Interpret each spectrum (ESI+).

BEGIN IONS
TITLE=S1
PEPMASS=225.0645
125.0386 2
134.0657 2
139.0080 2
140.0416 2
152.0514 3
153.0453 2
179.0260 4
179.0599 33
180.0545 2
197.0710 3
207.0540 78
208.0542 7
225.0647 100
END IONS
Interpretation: Likely phenazine-1-carboxylic acid, O=C(O)c1cccc2nc3ccccc3nc12 (C13H8N2O2, [M+H]+). Likely class: Diazanaphthalenes. Estimated probability 0.88. Elutes at 3.9 min.
Possible structures for C13H8N2O2 [M+H]+ (probability): phenazine-1-carboxylic acid, O=C(O)c1cccc2nc3ccccc3nc12 0.88; other 0.12
Peaks: 225.0647 C13H9N2O2+ (precursor); 207.0540 C13H7N2O+ loss of H2O; 179.0599 C12H7N2+ loss of CH2O2

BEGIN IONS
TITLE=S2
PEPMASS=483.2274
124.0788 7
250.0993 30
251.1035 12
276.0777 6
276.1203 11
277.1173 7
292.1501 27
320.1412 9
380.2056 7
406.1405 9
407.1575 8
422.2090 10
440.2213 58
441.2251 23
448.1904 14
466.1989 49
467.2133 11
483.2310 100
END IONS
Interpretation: Best ion formula, uncertain: C27H32FN2O5+. This scan alone may not settle the call. Estimated probability 0.51. Elutes at 4.1 min.
Possible structures for C27H31FN2O5 [M+H]+ (probability): CC(C)c1c(C(N)=O)c(-c2ccccc2)c(-c2ccc(F)cc2)n1CCC(O)CC(O)CC(=O)O 0.31; other 0.69
Peaks: 483.2310 C27H32FN2O5+ (precursor); 466.1989 C27H29FNO5+ loss of NH3; 448.1904 C27H27FNO4+ loss of H2O + NH3; 440.2213 C26H31FNO4+ loss of HNCO; 422.2090 C26H30O5+•; 407.1575 C23H23N2O5+ loss of C4H9F; 292.1501 C20H19FN+

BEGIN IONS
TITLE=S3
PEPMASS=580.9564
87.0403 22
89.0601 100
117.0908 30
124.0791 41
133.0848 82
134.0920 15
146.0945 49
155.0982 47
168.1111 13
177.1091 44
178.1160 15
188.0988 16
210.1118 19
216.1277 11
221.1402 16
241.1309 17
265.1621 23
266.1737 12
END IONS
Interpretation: By mass alone: 89.0601 C4H9O2+. Possible markers: 89.0601 (polyethylene glycol unit). Elutes at 4.3 min.

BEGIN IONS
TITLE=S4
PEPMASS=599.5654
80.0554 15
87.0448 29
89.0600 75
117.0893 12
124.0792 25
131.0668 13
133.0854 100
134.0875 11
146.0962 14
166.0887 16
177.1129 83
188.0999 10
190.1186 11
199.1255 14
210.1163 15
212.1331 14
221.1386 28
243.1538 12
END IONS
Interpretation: By mass alone: 146.0962 C10H12N+, 89.0600 C4H9O2+, 87.0448 C4H7O2+. Possible markers: 89.0600 (polyethylene glycol unit). Elutes at 4.3 min.

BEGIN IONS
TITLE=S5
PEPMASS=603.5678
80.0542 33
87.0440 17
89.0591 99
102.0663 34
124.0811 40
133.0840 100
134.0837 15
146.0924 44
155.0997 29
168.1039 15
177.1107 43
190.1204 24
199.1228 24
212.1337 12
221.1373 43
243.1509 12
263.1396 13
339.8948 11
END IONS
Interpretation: By mass alone: 89.0591 C4H9O2+, 87.0440 C4H7O2+. Possible markers: 89.0591 (polyethylene glycol unit). Elutes at 4.3 min.

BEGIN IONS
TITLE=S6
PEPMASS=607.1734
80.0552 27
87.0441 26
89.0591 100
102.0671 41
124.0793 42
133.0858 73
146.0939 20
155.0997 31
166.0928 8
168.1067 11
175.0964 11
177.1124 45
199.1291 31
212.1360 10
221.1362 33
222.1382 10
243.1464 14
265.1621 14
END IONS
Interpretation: By mass alone: 89.0591 C4H9O2+, 87.0441 C4H7O2+. Possible markers: 89.0591 (polyethylene glycol unit). Elutes at 4.3 min.

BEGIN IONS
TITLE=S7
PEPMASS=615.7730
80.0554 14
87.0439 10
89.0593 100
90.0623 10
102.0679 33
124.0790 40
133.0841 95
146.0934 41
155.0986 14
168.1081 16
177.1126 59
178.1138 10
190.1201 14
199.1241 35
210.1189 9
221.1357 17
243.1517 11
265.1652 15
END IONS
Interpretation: By mass alone: 89.0593 C4H9O2+, 87.0439 C4H7O2+. Possible markers: 89.0593 (polyethylene glycol unit). Elutes at 4.3 min.

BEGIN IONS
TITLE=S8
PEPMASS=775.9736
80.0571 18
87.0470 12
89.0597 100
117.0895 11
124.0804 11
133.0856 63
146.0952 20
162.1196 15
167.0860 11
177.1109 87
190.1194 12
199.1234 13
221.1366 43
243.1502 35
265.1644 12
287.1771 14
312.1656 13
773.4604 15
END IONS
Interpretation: By mass alone: 89.0597 C4H9O2+. Possible markers: 89.0597 (polyethylene glycol unit). Elutes at 4.3 min.

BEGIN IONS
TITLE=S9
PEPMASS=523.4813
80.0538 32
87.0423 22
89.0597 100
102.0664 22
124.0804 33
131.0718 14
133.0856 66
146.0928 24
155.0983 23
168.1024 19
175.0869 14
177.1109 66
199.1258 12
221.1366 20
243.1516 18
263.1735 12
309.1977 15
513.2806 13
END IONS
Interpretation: By mass alone: 168.1024 C9H14NO2+, 89.0597 C4H9O2+. Possible markers: 89.0597 (polyethylene glycol unit). Elutes at 4.3 min.

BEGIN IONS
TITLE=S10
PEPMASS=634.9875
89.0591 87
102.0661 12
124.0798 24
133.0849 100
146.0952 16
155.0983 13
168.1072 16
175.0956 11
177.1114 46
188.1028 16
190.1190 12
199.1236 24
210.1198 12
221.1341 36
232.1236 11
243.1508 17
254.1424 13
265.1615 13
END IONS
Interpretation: By mass alone: 89.0591 C4H9O2+. Possible markers: 89.0591 (polyethylene glycol unit). Elutes at 4.3 min.

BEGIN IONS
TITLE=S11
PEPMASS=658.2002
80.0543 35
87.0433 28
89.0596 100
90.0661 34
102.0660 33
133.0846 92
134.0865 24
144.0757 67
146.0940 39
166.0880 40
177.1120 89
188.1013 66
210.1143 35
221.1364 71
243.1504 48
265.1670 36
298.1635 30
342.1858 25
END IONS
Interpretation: By mass alone: 144.0757 C5H10N3O2+, 89.0596 C4H9O2+, 87.0433 C4H7O2+. Possible markers: 89.0596 (polyethylene glycol unit). Elutes at 4.3 min.

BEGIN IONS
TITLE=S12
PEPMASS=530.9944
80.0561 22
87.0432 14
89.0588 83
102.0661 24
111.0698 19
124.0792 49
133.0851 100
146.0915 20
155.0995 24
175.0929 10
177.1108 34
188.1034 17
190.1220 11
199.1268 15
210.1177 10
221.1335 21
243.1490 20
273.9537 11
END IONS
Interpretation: By mass alone: 146.0915 C5H12N3O2+, 89.0588 C4H9O2+, 87.0432 C4H7O2+. Possible markers: 89.0588 (polyethylene glycol unit). Elutes at 4.3 min.

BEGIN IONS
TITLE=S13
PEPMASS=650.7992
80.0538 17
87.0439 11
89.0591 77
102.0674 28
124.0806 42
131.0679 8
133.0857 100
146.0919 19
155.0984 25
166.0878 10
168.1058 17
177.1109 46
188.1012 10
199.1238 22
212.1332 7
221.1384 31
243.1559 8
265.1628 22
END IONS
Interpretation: By mass alone: 146.0919 C5H12N3O2+, 89.0591 C4H9O2+, 87.0439 C4H7O2+. Possible markers: 89.0591 (polyethylene glycol unit). Elutes at 4.3 min.

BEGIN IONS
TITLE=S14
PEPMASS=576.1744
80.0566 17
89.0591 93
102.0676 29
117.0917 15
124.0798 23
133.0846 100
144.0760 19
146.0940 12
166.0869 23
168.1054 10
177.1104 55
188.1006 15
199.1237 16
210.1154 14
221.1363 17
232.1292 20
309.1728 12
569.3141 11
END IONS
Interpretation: By mass alone: 166.0869 C9H12NO2+, 144.0760 C5H10N3O2+, 117.0917 C6H13O2+, 89.0591 C4H9O2+. Possible markers: 89.0591 (polyethylene glycol unit). Elutes at 4.3 min.

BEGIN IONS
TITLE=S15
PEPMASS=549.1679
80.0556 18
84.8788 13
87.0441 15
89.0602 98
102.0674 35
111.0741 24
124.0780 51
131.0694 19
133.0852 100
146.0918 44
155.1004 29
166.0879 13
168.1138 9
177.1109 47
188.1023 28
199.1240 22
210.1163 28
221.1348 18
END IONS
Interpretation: By mass alone: 146.0918 C5H12N3O2+, 89.0602 C4H9O2+, 87.0441 C4H7O2+. Possible markers: 89.0602 (polyethylene glycol unit). Elutes at 4.3 min.

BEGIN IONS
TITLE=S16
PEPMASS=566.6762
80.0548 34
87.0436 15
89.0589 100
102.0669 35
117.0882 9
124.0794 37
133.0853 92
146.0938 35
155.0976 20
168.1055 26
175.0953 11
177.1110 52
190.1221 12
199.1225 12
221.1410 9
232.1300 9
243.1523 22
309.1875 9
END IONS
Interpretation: By mass alone: 89.0589 C4H9O2+, 87.0436 C4H7O2+. Possible markers: 89.0589 (polyethylene glycol unit). Elutes at 4.4 min.

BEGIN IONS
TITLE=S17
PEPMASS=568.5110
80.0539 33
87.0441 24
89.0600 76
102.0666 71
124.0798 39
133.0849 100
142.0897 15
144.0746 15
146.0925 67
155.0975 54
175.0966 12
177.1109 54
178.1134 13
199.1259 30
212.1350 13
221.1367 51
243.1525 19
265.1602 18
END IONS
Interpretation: By mass alone: 89.0600 C4H9O2+, 87.0441 C4H7O2+. Possible markers: 89.0600 (polyethylene glycol unit). Elutes at 4.4 min.

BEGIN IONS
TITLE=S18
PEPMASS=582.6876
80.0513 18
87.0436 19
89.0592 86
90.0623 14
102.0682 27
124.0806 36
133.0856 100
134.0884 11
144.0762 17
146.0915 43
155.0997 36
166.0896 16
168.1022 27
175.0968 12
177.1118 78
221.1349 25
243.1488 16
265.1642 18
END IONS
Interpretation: By mass alone: 146.0915 C5H12N3O2+, 144.0762 C5H10N3O2+, 89.0592 C4H9O2+, 87.0436 C4H7O2+. Possible markers: 89.0592 (polyethylene glycol unit). Elutes at 4.4 min.

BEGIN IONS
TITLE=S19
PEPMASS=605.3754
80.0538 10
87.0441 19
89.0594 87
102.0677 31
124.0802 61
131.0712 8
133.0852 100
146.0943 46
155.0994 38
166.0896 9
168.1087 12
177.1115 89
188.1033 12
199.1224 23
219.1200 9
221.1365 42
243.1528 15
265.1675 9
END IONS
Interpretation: Best ion formula, uncertain: C27H57O14+. Estimated probability 0.68. Elutes at 4.4 min.
Possible structures for C27H56O14 [M+H]+ (probability): COCCOCCOCCOCCOCCOCCOCCOCCOCCOCCOCCOCCOCCO 0.39; other 0.61
Peaks: 177.1115 C8H17O4+; 133.0852 C6H13O3+; 89.0594 C4H9O2+; 87.0441 C4H7O2+

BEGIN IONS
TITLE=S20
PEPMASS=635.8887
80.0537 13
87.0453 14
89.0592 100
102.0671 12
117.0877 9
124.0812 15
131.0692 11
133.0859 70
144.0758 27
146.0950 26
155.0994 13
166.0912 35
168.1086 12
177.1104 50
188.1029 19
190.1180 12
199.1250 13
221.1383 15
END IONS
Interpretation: By mass alone: 144.0758 C5H10N3O2+, 133.0859 C6H13O3+, 89.0592 C4H9O2+. Possible markers: 133.0859 (polyethylene glycol unit), 89.0592 (polyethylene glycol unit). Elutes at 4.4 min.

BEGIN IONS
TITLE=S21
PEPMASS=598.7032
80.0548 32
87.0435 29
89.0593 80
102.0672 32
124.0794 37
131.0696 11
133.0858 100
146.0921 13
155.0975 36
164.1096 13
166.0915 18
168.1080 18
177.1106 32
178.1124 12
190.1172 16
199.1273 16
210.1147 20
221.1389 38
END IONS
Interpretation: By mass alone: 89.0593 C4H9O2+, 87.0435 C4H7O2+. Possible markers: 89.0593 (polyethylene glycol unit). Elutes at 4.4 min.

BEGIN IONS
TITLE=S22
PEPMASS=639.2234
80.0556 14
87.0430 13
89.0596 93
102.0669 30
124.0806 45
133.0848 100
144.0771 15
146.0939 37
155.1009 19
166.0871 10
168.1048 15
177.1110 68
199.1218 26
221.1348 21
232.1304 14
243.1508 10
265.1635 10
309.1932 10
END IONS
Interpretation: By mass alone: 89.0596 C4H9O2+, 87.0430 C4H7O2+. Possible markers: 89.0596 (polyethylene glycol unit). Elutes at 4.4 min.

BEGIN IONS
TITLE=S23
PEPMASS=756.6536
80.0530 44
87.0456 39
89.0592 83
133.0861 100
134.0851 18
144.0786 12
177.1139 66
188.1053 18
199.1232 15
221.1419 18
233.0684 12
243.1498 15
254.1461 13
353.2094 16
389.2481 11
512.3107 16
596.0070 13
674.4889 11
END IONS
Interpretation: By mass alone: 133.0861 C6H13O3+, 89.0592 C4H9O2+. Possible markers: 133.0861 (polyethylene glycol unit), 89.0592 (polyethylene glycol unit). Elutes at 4.4 min.

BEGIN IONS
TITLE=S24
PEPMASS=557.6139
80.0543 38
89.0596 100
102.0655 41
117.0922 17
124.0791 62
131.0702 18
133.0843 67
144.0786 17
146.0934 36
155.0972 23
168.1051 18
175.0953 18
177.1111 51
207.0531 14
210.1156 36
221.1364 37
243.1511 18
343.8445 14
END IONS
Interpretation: By mass alone: 102.0655 C3H8N3O+, 89.0596 C4H9O2+. Possible markers: 89.0596 (polyethylene glycol unit). Elutes at 4.4 min.

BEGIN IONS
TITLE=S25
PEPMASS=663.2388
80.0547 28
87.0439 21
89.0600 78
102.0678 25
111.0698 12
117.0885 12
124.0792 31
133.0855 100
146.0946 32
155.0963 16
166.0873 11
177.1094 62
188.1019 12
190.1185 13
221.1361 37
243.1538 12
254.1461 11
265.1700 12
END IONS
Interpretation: By mass alone: 89.0600 C4H9O2+, 87.0439 C4H7O2+. Possible markers: 89.0600 (polyethylene glycol unit). Elutes at 4.4 min.

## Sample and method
Species: Homo sapiens
MS platform: maXis impact HD
Study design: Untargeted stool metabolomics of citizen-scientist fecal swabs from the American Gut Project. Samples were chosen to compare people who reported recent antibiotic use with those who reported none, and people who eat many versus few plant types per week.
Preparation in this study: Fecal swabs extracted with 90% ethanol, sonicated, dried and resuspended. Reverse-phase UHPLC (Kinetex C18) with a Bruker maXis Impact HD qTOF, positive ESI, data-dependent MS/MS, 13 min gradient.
Extract: 90% ethanol-water
Method: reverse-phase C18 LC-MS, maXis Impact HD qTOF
Material: stool (fecal swab)
Data set: American Gut Phase 1 - Metabolomics
MassIVE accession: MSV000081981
